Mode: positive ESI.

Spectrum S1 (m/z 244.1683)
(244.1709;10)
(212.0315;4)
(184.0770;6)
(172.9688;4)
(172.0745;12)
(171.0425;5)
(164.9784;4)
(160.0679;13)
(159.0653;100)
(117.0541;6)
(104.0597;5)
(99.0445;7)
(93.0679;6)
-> Ion formula probably C16H22NO+. A better scan would help confirm this. Much of the strong signal is not assigned to this ion. Elutes at 311 s.

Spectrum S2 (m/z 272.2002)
(272.1997;82) "C18H26NO+ precursor"
(270.1885;6)
(186.0892;8) "C12H12NO+ (C6H14 lost)"
(185.0792;13)
(184.0742;29)
(173.0775;8)
(172.0738;57) "C11H10NO+ (C7H16 lost)"
(160.0715;12)
(159.0665;100) "C10H9NO+•"
(130.0625;6)
-> Ion C18H26NO+, likely [M+H]+ of C18H25NO; structure open. A better scan would help confirm this. Estimated probability 0.75. Elutes at 366 s.
Possible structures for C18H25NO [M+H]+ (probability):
2-Nonylquinolin-4(1h)-One, CCCCCCCCCc1cc(=O)c2ccccc2[nH]1, p=0.14
something else, p=0.86

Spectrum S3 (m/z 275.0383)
(162.0232;6)
(160.9717;42)
(159.9809;4)
(158.9748;100) "C7H5Cl2+ (C9H8 lost)"
(134.9585;3)
(129.0675;13)
(128.0589;11)
(124.0051;4)
(122.9986;16) "C7H4Cl+ (C9H9Cl lost)"
-> Ion formula probably C16H13Cl2+. A better scan would help confirm this. Estimated probability 0.79. Elutes at 296 s.

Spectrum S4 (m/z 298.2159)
(298.2173;40) "C20H28NO+ precursor"
(282.2801;4)
(212.1176;3)
(211.0711;4)
(210.0864;5)
(201.1122;3)
(199.1022;6)
(196.9259;4)
(187.1034;3)
(186.0901;9) "C12H12NO+ (C8H16 lost)"
(184.0764;19)
(182.0944;3)
(177.0429;3)
(173.0832;23) "C11H11NO+•"
(172.1416;5)
(172.0751;100) "C11H10NO+ (C9H18 lost)"
(168.0859;4)
(162.0530;3)
(160.0714;13)
(159.0654;84)
(158.0614;8)
(157.0787;3)
(149.0032;6)
(145.0458;4)
(132.0812;3)
(130.0668;9)
(92.0567;4)
-> Ion C20H28NO+, likely [M+H]+ of C20H27NO; structure open. Class: Quinolines and derivatives. A better scan would help confirm this. Estimated probability 0.86. Elutes at 391 s.
Possible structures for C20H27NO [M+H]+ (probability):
2-[(E)-undec-1-enyl]-1H-quinolin-4-one, CCCCCCCCCC=Cc1cc(O)c2ccccc2n1, p=0.39
2-octyl-1-prop-1-enylquinolin-4-one, CC=Cn1c(CCCCCCCC)cc(=O)c2ccccc21, p=0.03
something else, p=0.58

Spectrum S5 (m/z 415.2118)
(399.1572;5)
(343.2027;7)
(325.1578;6) "C24H21O+ (H10O5 lost)"
(320.7870;5)
(302.2893;7)
(298.7115;7)
(292.9117;9)
(285.1937;9)
(280.9158;7)
(255.9575;7)
(229.0169;7)
(224.0337;5)
(203.1090;6)
(199.1107;9) "C14H15O+"
(192.9539;9)
(190.9603;9)
(179.9906;6)
(136.0836;8)
(135.0801;13) "C9H11O+"
(121.0925;8)
(120.0870;9)
(119.0855;100) "C9H11+"
(111.0038;7)
(107.0842;28) "C8H11+"
(91.0528;10) "C7H7+"
-> Ion formula probably C24H31O6+. Estimated probability 0.59. Elutes at 352 s.

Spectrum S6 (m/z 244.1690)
(244.1666;34) "C16H22NO+ precursor"
(184.0719;3)
(173.0811;16)
(172.0737;32) "C11H10NO+ (C5H12 lost)"
(160.0694;14)
(159.0661;100) "C10H9NO+•"
(158.0565;4)
(130.0636;14) "C9H8N+ (C7H14O lost)"
(120.0434;5) "C7H6NO+ (C9H16 lost)"
-> Ion C16H22NO+, likely [M+H]+ of C16H21NO; structure open. A better scan would help confirm this. Estimated probability 0.89. Elutes at 321 s.
Possible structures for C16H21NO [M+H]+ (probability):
HHQ, CCCCCCCc1cc(=O)c2ccccc2[nH]1, p=0.29
2-(5-methylhexyl)-1H-quinolin-4-one, CC(C)CCCCc1cc(=O)c2ccccc2[nH]1, p=0.08
something else, p=0.63

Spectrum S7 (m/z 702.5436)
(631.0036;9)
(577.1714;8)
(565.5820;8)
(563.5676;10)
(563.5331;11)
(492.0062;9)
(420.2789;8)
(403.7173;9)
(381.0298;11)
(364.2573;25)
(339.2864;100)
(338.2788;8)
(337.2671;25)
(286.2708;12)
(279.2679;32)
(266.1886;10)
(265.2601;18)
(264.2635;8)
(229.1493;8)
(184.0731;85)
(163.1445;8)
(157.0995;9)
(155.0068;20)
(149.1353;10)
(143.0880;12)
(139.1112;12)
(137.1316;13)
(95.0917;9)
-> Ion formula probably C39H77NO7P+. Elutes at 377 s.

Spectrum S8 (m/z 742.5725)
(742.5684;7) "C42H81NO7P+ precursor"
(697.4887;3)
(684.5030;3)
(683.4901;5)
(635.3838;4)
(605.5543;11)
(604.5358;4)
(603.5283;40) "C39H71O4+ (C3H10NO3P lost)"
(600.5051;3)
(478.3428;4)
(341.3036;4) "C21H41O3+"
(184.0720;100)
(144.0999;3)
(91.0498;3)
-> A weak lead: PC O-34:3, C42H80NO7P, [M+H]+. A better scan would help confirm this. Estimated probability 0.69. Elutes at 393 s.

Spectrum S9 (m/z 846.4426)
(787.4147;8)
(753.8878;6)
(674.2297;7)
(662.6127;7)
(658.5901;7)
(655.4114;7) "C46H55O3+ (C2H9NO9 lost)"
(611.5098;9)
(609.3302;6)
(585.3253;7)
(557.2972;6)
(547.1191;6) "C29H23O11+"
(545.2295;10)
(507.7616;7)
(438.2114;7) "C22H32NO8+"
(437.1913;100) "C26H29O6+"
(432.2301;8) "C31H30NO+"
(416.2104;20) "C16H34NO11+"
(415.2131;84) "C17H35O11+"
(402.1941;7) "C15H32NO11+"
(295.1181;7)
(281.1348;19) "C15H21O5+"
(223.1621;6)
(207.0965;6)
(175.1457;8)
(136.0691;7)
(135.0782;26)
(120.0862;6)
(119.0842;24) "C9H11+"
-> Ion C48H64NO12+, likely [2M+NH4]+ of C24H30O6; structure open. This ion alone may not settle the call. Estimated probability 0.70. Elutes at 364 s.

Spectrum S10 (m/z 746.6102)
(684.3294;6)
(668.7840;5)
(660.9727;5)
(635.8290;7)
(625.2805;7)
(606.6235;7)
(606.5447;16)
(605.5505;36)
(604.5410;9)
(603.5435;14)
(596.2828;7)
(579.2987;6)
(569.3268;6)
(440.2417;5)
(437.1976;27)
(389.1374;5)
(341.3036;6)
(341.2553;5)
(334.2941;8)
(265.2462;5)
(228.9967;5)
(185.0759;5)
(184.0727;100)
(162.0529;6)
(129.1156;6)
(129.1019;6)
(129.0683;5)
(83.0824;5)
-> By mass alone: 129.1019 C6H13N2O+, 129.0683 C10H9+. Elutes at 355 s.

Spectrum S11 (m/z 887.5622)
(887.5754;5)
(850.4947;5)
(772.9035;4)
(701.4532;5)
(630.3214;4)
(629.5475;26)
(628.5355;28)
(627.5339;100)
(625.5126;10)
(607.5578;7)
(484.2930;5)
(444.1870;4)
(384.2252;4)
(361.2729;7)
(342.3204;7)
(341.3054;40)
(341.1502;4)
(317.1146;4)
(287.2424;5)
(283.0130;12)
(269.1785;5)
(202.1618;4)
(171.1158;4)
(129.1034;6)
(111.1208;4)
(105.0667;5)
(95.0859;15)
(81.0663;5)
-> Ion formula probably C47H84O13P+. Elutes at 386 s.

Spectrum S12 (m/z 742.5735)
(742.5767;5) "C42H81NO7P+ precursor"
(688.9145;3)
(683.4953;4) "C39H72O7P+ (C3H9N lost)"
(605.5495;11) "C39H73O4+ (C3H8NO3P lost)"
(604.5427;10)
(603.5345;27)
(537.5152;4)
(361.2737;3)
(313.2715;4)
(263.2371;3)
(184.0723;100)
-> Ion C42H81NO7P+, likely [M+H]+ of C42H80NO7P; structure open. Class: Glycerophospholipids. Estimated probability 0.89. Elutes at 395 s.

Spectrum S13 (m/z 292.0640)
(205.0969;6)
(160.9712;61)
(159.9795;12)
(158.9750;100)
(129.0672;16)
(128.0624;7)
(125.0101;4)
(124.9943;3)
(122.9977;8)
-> Candidate ion formulas, none certain: C10H14NO9+ 0.09. Elutes at 296 s.

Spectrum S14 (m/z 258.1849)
(258.1853;39) "C17H24NO+ precursor"
(185.0776;3)
(184.0745;6)
(172.0751;54) "C11H10NO+ (C6H14 lost)"
(160.0724;9)
(159.0662;100) "C10H9NO+•"
(158.0589;6) "C10H8NO+ (C7H16 lost)"
(139.0041;3)
(130.0609;15)
(116.0017;3)
-> Tentatively 2-n-octyl-4-hydroxyquinoline, CCCCCCCCc1cc(=O)c2ccccc2[nH]1 (C17H23NO, [M+H]+). A better scan would help confirm this. Estimated probability 0.63. Elutes at 347 s.
Possible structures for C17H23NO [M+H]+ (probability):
2-n-octyl-4-hydroxyquinoline, CCCCCCCCc1cc(=O)c2ccccc2[nH]1, p=0.63
2-(6-methylheptyl)-1H-quinolin-4-one, CC(C)CCCCCc1cc(=O)c2ccccc2[nH]1, p=0.03
something else, p=0.34

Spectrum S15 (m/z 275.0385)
(245.9994;4)
(162.0228;6)
(160.9724;46)
(159.9791;12)
(158.9749;100) "C7H5Cl2+ (C9H8 lost)"
(132.9572;5)
(129.0714;3)
(128.0592;12)
(124.9987;4)
(124.0057;16) "C7H5Cl+•"
(122.9985;28) "C7H4Cl+ (C9H9Cl lost)"
(99.0010;4)
(91.0509;4)
-> Ion formula probably C16H13Cl2+. Estimated probability 0.65. Elutes at 294 s.

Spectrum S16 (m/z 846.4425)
(438.1991;5)
(437.1919;73) "C26H29O6+"
(417.2164;5)
(416.2151;17)
(415.2108;100)
(295.1171;4)
(281.1362;28) "C15H21O5+"
(147.0630;4)
(135.0800;12) "C9H11O+"
(129.0530;5) "C6H9O3+"
(120.0872;8)
(119.0839;58) "C9H11+"
-> Ion formula probably C48H64NO12+. This ion alone may not settle the call. Estimated probability 0.73. Elutes at 365 s.

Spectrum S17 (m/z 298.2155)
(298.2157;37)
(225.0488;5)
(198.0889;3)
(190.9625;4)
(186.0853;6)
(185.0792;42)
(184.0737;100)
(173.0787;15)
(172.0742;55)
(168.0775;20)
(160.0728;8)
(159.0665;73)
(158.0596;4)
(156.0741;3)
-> Candidate ion formulas, none certain: C20H28NO+ 0.87. The first would be C20H27NO as [M+H]+. If C20H28NO+: peaks explained: 172.0742 C11H10NO+, 158.0596 C10H8NO+. Elutes at 386 s.

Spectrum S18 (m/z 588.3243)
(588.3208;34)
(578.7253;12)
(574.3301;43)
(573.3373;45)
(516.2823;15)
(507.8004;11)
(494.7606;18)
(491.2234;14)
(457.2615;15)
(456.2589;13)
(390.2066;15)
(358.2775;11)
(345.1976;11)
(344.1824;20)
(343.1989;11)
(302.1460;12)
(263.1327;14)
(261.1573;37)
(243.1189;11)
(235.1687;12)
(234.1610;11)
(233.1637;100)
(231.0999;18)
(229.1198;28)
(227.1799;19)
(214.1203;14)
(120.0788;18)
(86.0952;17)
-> By mass alone: 86.0952 C5H12N+. Elutes at 240 s.

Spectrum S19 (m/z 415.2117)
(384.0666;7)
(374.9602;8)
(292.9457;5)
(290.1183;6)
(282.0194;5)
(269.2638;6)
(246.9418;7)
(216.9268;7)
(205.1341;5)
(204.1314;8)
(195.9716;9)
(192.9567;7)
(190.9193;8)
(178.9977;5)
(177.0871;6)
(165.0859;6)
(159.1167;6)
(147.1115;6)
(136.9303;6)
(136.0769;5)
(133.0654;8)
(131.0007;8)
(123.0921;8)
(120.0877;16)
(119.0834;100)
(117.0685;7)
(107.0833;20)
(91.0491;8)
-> Ion formula probably C24H31O6+. Much of the strong signal is not assigned to this ion. Elutes at 355 s.

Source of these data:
Sample origin: Homo sapiens
MS platform: maXis
Study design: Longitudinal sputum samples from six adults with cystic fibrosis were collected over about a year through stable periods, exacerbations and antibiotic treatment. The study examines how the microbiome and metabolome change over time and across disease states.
Material: sputum
Method: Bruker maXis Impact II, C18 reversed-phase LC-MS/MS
Clinical group: cystic fibrosis
Extract: ethyl acetate and methanol
Dataset: Longitudinal CF Sputum Samples
Keywords: Cystic Fibrosis
Accession: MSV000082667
